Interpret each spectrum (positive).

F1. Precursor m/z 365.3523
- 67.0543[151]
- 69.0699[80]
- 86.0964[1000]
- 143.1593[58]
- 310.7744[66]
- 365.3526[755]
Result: Ion C23H45N2O+, likely [M+H]+ of C23H44N2O; structure open. tR 397 s.
Annotated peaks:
  m/z 365.3526 C23H45N2O+ precursor
  m/z 86.0964 C5H12N+
  m/z 69.0699 C5H9+
  m/z 67.0543 C5H7+

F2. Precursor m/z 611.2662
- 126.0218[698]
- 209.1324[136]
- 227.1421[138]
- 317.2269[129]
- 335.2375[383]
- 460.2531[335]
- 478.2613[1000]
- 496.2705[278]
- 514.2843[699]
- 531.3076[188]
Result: Ion C26H47N2O10S2+, likely [M+NH4]+ of C26H43NO10S2; structure open. tR 393 s.
Candidates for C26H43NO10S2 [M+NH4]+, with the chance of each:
  0.06 CC(CCC(=O)NCCS(=O)(=O)O)C1CCC2C3C(=O)CC4CC(OS(=O)(=O)O)CCC4(C)C3CC(O)C12C (in silico)
  0.04 CC(CCC(=O)NCCS(=O)(=O)O)C1CCC2C3C(OS(=O)(=O)O)CC4CC(=O)CCC4(C)C3CC(O)C12C (in silico)
  0.90 something else
Annotated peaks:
  m/z 531.3076 C26H47N2O7S+ (SO3 lost)
  m/z 514.2843 C26H44NO7S+ (H3NO3S lost)
  m/z 227.1421 C16H19O+
  m/z 126.0218 C2H8NO3S+

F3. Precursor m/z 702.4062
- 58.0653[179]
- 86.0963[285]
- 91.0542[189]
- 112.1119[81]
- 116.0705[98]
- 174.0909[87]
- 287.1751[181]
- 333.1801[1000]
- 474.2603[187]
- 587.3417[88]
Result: Ion C36H56N5O9+, likely [M+H]+ of C36H55N5O9; structure open. tR 393 s.
Annotated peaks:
  m/z 587.3417 C31H47N4O7+
  m/z 474.2603 C25H36N3O6+
  m/z 333.1801 C18H25N2O4+
  m/z 287.1751 C17H23N2O2+
  m/z 174.0909 C11H12NO+
  m/z 116.0705 C5H10NO2+
  m/z 112.1119 C7H14N+
  m/z 91.0542 C7H7+
  m/z 86.0963 C5H12N+
  m/z 58.0653 C3H8N+

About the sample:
Organism: Mus musculus
Instrument: Q Exactive
This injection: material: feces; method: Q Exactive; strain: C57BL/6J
Project: Hyperglycemic Gut Antibiotic Resilience
Tags: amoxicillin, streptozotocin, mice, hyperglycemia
